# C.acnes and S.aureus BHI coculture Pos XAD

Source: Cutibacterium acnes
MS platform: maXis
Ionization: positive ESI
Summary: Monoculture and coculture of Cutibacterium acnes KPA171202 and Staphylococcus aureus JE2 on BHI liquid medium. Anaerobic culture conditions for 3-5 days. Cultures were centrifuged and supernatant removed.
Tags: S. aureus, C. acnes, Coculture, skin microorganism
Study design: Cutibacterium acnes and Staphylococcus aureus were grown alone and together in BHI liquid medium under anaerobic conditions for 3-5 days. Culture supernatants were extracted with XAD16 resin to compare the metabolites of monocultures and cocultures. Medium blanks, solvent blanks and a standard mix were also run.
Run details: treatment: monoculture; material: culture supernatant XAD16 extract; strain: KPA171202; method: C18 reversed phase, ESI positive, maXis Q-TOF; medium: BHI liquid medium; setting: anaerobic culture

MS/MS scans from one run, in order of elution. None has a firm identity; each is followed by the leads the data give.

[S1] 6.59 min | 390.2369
strong (>30%): 188.1425 [C13H18N+] 277.1532 [C15H21N2O3+ (C6H11NO lost)]
medium (5-30%): 120.0812 [C8H10N+] 130.0646 [C9H8N+] 132.0805 [C9H10N+] 189.1455 231.1487 [C14H19N2O+ (C7H13NO3 lost)] 245.1636 [C15H21N2O+ (C6H11NO3 lost)]
weak (<5%): 105.0693 131.0725 133.0853 143.0861 159.1050 174.1263 217.1672 232.1523 246.1676 273.1613 278.1578
-> Ion formula probably C21H32N3O4+. (p = 0.78)

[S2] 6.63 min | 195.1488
strong (>30%): 137.0702 [C7H9N2O+ (C4H10 lost)] 195.1494 [C11H19N2O+ precursor]
medium (5-30%): 98.0613 107.0487 [C7H7O+ (C4H12N2 lost)] 124.1126 [C8H14N+ (C3H5NO lost)] 125.1087 135.0438 154.0740 166.1112 180.1238 181.1283
weak (<5%): 98.0483 108.0695 138.0744 139.1203 141.1389 147.0775 151.0882 152.0947 153.0651 153.1001 155.0589 166.0915 169.1355 173.0082
-> Composition C11H19N2O+; not identified further. A better scan would help confirm this. (p = 0.98)

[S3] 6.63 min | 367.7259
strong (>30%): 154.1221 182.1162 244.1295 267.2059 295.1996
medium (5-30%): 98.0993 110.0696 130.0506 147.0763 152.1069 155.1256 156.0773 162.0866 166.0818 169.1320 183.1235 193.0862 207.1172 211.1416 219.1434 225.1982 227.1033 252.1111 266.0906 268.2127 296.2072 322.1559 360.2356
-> Fragments with one fitting formula: 147.0763 C5H11N2O3+, 130.0506 C5H8NO3+.

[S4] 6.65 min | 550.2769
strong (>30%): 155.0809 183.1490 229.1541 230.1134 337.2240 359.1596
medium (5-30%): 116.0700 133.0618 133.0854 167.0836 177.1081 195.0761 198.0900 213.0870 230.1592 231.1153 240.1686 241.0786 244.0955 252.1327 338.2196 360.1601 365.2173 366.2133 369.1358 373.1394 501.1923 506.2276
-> Fragments with one fitting formula: 116.0700 C5H10NO2+.

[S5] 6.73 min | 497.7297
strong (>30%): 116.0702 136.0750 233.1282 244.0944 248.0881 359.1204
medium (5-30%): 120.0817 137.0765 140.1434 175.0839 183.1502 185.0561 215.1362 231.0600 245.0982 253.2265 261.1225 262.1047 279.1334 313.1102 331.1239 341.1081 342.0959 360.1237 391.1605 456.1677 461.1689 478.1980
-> Fragments with one fitting formula: 140.1434 C9H18N+, 120.0817 C8H10N+, 116.0702 C5H10NO2+.

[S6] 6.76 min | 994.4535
strong (>30%): 233.1259 [C9H13N8+] 261.1219 376.1833 506.1885 619.2726
medium (5-30%): 229.1545 [C11H21N2O3+] 244.1291 245.1131 262.1243 279.1325 331.1206 344.1790 359.1179 360.1850 377.1872 460.1858 478.1935 489.2749 504.2458 507.1848 574.2513 591.2789 601.2615 602.2454 620.2796 879.3834 [C42H55N8O13+ (C5H9NO2 lost)] 880.3921 994.4545 [C47H64N9O15+ precursor]
-> Ion formula probably C47H64N9O15+. (p = 0.61)

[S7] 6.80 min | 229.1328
strong (>30%): 214.1096 [C13H14N2O+•] 229.1327 [C14H17N2O+ precursor]
medium (5-30%): 136.0629 159.0913 [C10H11N2+ (C4H6O lost)] 185.1078 [C12H13N2+ (C2H4O lost)] 213.1014 [C13H13N2O+ (CH4 lost)] 215.1134
weak (<5%): 120.0802 130.0650 [C9H8N+ (C5H9NO lost)] 132.0814 [C9H10N+ (C5H7NO lost)] 137.0694 151.0857 160.0951 171.0932 186.1133 199.0865 [C12H11N2O+ (C2H6 lost)] 201.1389
-> Likely Aureusimine B, CC(C)c1ncc(Cc2ccccc2)[nH]c1=O (C14H16N2O, [M+H]+). (p = 0.72).
Chance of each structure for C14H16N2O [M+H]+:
- Aureusimine B, CC(C)c1ncc(Cc2ccccc2)[nH]c1=O: 72%
- none of these: 28%

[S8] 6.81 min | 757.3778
strong (>30%): 227.1023 [C10H15N2O4+] 267.1326 344.1803 [C15H26N3O6+]
medium (5-30%): 176.0386 199.1076 [C9H15N2O3+] 200.1060 [C13H14NO+] 201.1220 229.1173 [C10H17N2O4+] 247.0732 [C13H7N6+] 247.1283 [C10H19N2O5+] 268.1374 326.1691 345.1823 414.2014 [C22H28N3O5+]
weak (<5%): 129.1035 215.1364 217.1339 219.0788 228.1048 229.1550 [C11H21N2O3+] 230.1131 244.0907 244.1270 245.1114 245.1245 264.1009 346.1873 490.1571
-> Ion formula probably C37H53N6O11+. (p = 0.78)

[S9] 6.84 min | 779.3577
strong (>30%): 680.2903 779.3579 [C37H52N6NaO11+ precursor]
medium (5-30%): 229.1544 [C11H21N2O3+] 244.1284 [C10H18N3O4+] 681.2937
weak (<5%): 133.0860 183.1476 186.1246 197.1290 200.1261 [C8H19NNaO3+] 203.1005 215.1362 [C8H20N2NaO3+] 226.1229 [C15H16NO+] 230.1144 230.1571 245.1141 245.1268 267.1400 [C7H19N6O5+] 309.1741 331.1678 341.2084 440.2500 454.2029 511.2175 551.2477 610.2830 611.2876 682.2974
-> Ion formula probably C37H52N6NaO11+. Another ion of the same compound would help confirm this. (p = 0.76)

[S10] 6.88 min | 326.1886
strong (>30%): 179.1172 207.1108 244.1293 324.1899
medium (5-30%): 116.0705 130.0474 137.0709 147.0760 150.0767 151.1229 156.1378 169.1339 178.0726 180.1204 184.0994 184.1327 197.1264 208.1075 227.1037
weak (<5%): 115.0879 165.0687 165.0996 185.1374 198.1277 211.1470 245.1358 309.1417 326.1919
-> Fragments with one fitting formula: 169.1339 C9H17N2O+, 151.1229 C9H15N2+, 116.0705 C5H10NO2+.

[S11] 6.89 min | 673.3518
strong (>30%): 673.3516 [C31H50N6NaO9+ precursor]
medium (5-30%): 402.2353 462.2308 [C20H33N5NaO6+] 545.2933 546.2961 628.3311 [C30H47N5NaO8+ (CH3NO lost)] 629.3374 656.3290 [C31H47N5NaO9+ (NH3 lost)]
weak (<5%): 133.0850 177.1116 230.1152 244.1294 245.1299 266.1116 [C10H17N3NaO4+] 334.1744 349.1706 403.2386 417.2113 430.2287 448.2393 463.2340 483.2944 499.2855 527.2842 547.2964 560.2332 [C24H35N5NaO9+ (C7H15N lost)] 630.3440 657.3294
-> Ion C31H50N6NaO9+, likely [M+Na]+ of C31H50N6O9; structure open. (p = 0.78)

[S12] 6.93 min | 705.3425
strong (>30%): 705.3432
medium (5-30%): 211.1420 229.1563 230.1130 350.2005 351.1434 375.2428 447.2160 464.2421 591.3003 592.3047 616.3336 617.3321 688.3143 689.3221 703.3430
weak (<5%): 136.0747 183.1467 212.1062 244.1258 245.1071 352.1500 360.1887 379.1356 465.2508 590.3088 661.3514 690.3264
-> Mass differences fit NH3 to 688.3143, CO2 to 661.3514.

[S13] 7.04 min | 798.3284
strong (>30%): 459.1846 798.3301 [C35H49N7NaO13+ precursor]
medium (5-30%): 372.1526 460.1889 574.2095 711.2949
weak (<5%): 187.1098 203.0980 229.1544 [C11H21N2O3+] 230.1109 244.1327 245.1167 [C15H17O3+] 290.1494 362.1307 373.1555 397.1858 411.1786 441.1699 461.1943 487.1831 528.2072 556.2039 568.2424 575.2147 693.2902 712.2959 736.3237 780.3176 [C35H47N7NaO12+ (H2O lost)]
-> Ion C35H49N7NaO13+, likely [M+Na]+ of C35H49N7O13; structure open. Another ion of the same compound would help confirm this. (p = 0.73)

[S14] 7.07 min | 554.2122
strong (>30%): 245.1135 [C10H17N2O5+]
medium (5-30%): 136.0757 [C8H10NO+] 227.1031 [C10H15N2O4+] 229.1548 [C11H21N2O3+] 246.1141 282.1110 [C17H16NO3+]
weak (<5%): 130.0498 137.0784 148.0627 164.0731 166.0831 169.1359 177.1199 183.1517 189.0828 195.1149 199.1058 211.1429 231.1091 244.1277 271.1439 292.2026 307.0712 309.1006 309.2035 310.1378 322.1459 342.1848
-> Ion formula probably C28H32N3O9+. A better scan would help confirm this. (p = 0.72)

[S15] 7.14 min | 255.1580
strong (>30%): 109.1012 [C8H13+ (C4H11NaO4 lost)] 139.0757 [C8H11O2+ (C4H13NaO2 lost)] 149.1346 151.1461 167.1414 [C9H20NaO+ (C3H4O3 lost)] 195.1377 [C12H19O2+ (H5NaO2 lost)]
medium (5-30%): 107.0857 [C8H11+ (C4H13NaO4 lost)] 111.0814 120.0768 123.1180 125.0936 [C6H14NaO+ (C6H10O3 lost)] 135.0801 [C9H11O+ (C3H13NaO3 lost)] 135.1170 [C10H15+ (C2H9NaO4 lost)] 136.0879 137.0938 [C7H14NaO+ (C5H10O3 lost)] 138.0961 142.0491 151.1137 152.1518 163.0768 163.1535 168.1440 177.1270 [C12H17O+ (H7NaO3 lost)] 191.1426 193.1537 196.1454 197.1239 229.0598
-> Ion C12H24NaO4+, likely [M+Na]+ of C12H24O4; structure open. (p = 0.71)

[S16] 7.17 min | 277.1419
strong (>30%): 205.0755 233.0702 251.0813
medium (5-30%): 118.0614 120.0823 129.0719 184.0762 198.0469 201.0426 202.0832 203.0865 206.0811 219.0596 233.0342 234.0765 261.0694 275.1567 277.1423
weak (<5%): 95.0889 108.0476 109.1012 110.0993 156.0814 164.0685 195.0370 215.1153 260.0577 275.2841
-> Ion formula probably C14H22NaO4+. Another ion of the same compound would help confirm this. Some main peaks are unassigned, so the spectrum may be mixed.

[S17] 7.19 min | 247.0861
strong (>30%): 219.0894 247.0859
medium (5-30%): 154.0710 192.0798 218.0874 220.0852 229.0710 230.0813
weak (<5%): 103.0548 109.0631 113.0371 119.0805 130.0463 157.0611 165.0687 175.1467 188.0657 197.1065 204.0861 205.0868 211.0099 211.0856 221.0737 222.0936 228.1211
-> Composition C16H11N2O+; not identified further. A better scan would help confirm this.

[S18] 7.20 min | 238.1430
strong (>30%): 178.1225 [C11H16NO+ (C2H4O2 lost)]
medium (5-30%): 105.0736 107.0706 [C4H11O3+ (C9H9N lost)] 136.1122 [C9H14N+ (C4H6O3 lost)] 137.0983 146.0963 [C10H12N+ (C3H8O3 lost)] 148.0753 [C9H10NO+ (C4H10O2 lost)] 150.1300 179.1272 238.1397
weak (<5%): 110.9399 111.0817 118.0582 121.0698 131.0569 135.0424 158.0902 162.0922 163.0683 179.1045 180.0792 183.0261 193.1698 221.1123 222.0993
-> Ion C13H20NO3+, likely [M+H]+ of C13H19NO3; structure open. A better scan would help confirm this. (p = 0.79)

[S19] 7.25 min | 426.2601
strong (>30%): 215.1380 [C10H19N2O3+]
medium (5-30%): 120.0780 121.0838 148.0552 149.0936 153.0997 153.1418 169.1269 177.0928 184.1327 [C10H18NO2+] 185.0735 185.1336 197.0651 197.0845 199.0892 212.1396 [C10H18N3O2+] 213.0667 [C12H9N2O2+] 216.1413 222.1304 227.0855 [C18H11+ (C3H25N3O6 lost)] 231.0737 234.1201 257.1405 294.1642 [C11H24N3O6+ (C10H12 lost)] 301.1414 [C18H21O4+ (C3H15N3O2 lost)] 343.1867 [C16H27N2O6+ (C5H9N lost)] 397.2014 424.2003
-> Ion formula probably C21H36N3O6+. A better scan would help confirm this. (p = 0.67)
